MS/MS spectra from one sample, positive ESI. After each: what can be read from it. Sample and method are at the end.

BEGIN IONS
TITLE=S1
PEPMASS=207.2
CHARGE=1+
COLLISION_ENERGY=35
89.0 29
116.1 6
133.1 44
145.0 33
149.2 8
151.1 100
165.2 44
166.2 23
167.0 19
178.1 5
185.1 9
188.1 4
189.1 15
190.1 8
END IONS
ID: Tentative composition C10H23O4+. The call may need more than this one scan. Eluted at 1684 s.

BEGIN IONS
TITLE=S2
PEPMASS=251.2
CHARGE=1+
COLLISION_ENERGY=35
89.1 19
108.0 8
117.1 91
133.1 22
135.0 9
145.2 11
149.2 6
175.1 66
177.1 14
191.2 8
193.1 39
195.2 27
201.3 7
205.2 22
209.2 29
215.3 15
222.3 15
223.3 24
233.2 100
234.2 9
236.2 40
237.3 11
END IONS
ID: Tentative composition C12H27O5+. The call may need more than this one scan. Eluted at 1685 s.

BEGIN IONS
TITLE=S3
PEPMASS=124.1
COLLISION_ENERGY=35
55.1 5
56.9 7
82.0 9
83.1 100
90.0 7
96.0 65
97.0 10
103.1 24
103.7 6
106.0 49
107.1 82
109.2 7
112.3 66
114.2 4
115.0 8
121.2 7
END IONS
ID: Tentative composition C6H10N3+. The call may need more than this one scan. Eluted at 1686 s.

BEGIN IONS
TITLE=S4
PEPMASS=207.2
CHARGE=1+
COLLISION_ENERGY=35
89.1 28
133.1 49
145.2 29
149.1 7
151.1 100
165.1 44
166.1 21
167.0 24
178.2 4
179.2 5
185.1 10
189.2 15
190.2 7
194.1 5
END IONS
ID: Tentative composition C10H23O4+. The call may need more than this one scan. Eluted at 1687 s.

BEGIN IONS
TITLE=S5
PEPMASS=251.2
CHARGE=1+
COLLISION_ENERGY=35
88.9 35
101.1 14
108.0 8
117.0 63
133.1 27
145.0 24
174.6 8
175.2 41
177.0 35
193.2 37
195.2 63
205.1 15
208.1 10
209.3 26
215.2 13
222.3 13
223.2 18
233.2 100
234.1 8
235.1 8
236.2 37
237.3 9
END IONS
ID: Tentative composition C12H27O5+. The call may need more than this one scan. Eluted at 1688 s.

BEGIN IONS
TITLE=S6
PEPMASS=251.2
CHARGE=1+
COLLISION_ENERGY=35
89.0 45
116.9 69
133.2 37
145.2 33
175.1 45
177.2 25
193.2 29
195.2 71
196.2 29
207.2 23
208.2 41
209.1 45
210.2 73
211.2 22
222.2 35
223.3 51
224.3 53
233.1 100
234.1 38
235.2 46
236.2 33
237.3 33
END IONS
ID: Tentative composition C12H27O5+. The call may need more than this one scan. Eluted at 1689 s.

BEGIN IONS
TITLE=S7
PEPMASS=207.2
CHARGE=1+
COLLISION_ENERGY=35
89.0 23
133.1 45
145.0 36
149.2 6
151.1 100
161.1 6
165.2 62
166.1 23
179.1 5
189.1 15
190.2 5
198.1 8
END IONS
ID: Tentative composition C10H23O4+. The call may need more than this one scan. Eluted at 1690 s.

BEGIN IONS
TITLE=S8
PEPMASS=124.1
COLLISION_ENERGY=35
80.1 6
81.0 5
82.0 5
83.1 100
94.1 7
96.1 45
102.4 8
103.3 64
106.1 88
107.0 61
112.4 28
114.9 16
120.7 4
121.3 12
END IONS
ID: Tentative composition C6H10N3+. The call may need more than this one scan. Eluted at 1691 s.

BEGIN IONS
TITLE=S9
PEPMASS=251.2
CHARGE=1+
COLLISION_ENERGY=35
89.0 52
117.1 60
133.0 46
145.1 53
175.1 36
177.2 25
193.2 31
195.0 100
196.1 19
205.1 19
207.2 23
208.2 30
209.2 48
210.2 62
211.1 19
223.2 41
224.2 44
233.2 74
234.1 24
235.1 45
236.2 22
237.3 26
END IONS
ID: Tentative composition C12H27O5+. The call may need more than this one scan. Eluted at 1692 s.

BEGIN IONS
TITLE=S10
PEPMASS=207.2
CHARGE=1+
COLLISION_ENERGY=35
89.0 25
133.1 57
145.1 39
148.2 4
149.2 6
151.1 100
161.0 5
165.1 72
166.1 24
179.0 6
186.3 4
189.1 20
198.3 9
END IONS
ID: Tentative composition C10H23O4+. The call may need more than this one scan. Eluted at 1692 s.

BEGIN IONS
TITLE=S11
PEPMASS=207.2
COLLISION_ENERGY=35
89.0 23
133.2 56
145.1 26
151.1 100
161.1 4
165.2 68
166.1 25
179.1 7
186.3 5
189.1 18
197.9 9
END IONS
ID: Tentative composition C10H23O4+. The call may need more than this one scan. Eluted at 1694 s.

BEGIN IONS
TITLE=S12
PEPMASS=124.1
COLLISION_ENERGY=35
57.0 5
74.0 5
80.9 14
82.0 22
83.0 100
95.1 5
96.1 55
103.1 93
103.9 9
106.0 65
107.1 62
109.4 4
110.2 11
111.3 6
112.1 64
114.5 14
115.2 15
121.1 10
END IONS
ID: Tentative composition C6H10N3+. The call may need more than this one scan. Eluted at 1695 s.

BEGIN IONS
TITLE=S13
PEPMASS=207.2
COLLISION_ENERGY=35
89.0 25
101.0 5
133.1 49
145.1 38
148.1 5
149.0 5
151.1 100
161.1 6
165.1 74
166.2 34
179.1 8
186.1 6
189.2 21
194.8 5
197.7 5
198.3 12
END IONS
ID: Tentative composition C10H23O4+. The call may need more than this one scan. Eluted at 1697 s.

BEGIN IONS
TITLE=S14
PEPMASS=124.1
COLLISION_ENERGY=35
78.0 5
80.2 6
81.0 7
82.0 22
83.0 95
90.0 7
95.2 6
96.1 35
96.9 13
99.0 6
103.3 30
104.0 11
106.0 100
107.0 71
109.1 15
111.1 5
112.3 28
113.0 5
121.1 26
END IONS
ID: Tentative composition C6H10N3+. The call may need more than this one scan. Eluted at 1697 s.

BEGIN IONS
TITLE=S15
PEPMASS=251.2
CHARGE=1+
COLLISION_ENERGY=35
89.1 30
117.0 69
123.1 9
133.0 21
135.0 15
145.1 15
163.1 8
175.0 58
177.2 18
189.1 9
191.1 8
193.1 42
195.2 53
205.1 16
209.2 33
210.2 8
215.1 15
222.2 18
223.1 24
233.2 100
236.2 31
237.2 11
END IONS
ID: Tentative composition C12H27O5+. The call may need more than this one scan. Eluted at 1698 s.

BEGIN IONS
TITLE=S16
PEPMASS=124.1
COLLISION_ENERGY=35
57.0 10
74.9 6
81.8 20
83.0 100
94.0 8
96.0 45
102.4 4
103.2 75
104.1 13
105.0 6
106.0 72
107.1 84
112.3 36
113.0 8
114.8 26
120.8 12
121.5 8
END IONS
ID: Tentative composition C6H10N3+. The call may need more than this one scan. Eluted at 1699 s.

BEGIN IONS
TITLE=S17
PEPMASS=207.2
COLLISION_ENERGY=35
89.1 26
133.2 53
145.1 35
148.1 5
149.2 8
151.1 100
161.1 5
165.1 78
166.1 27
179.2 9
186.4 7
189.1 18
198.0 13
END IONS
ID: Tentative composition C10H23O4+. The call may need more than this one scan. Eluted at 1700 s.

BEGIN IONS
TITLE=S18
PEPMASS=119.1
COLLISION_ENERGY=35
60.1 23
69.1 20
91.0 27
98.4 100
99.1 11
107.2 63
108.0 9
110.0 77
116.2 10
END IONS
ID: Tentative composition C6H15O2+. The call may need more than this one scan. Eluted at 1700 s.

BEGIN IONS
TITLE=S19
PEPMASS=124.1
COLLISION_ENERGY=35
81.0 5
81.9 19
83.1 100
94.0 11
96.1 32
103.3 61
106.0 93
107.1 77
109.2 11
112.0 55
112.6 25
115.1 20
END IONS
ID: Tentative composition C6H10N3+. The call may need more than this one scan. Eluted at 1702 s.

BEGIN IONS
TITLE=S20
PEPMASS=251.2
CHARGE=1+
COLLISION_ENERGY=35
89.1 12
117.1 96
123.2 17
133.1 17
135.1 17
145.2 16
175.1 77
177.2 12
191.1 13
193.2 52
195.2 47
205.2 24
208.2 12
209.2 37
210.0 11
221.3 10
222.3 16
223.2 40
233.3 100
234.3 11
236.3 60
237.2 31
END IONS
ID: Tentative composition C12H27O5+. The call may need more than this one scan. Eluted at 1702 s.

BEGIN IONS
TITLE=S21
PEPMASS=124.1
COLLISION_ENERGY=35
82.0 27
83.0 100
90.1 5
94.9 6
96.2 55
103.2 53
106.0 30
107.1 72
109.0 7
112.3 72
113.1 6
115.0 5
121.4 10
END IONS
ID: Tentative composition C6H10N3+. The call may need more than this one scan. Eluted at 1704 s.

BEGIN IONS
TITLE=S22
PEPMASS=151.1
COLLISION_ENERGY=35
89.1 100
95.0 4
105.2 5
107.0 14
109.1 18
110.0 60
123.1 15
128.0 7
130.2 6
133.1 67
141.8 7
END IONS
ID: Tentative composition C6H15O4+. The call may need more than this one scan. Eluted at 1704 s.

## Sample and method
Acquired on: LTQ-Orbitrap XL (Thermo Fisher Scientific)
This injection: blank or medium control
Data set: Medicago truncatula shoot metabolite analysis using stable isotopes
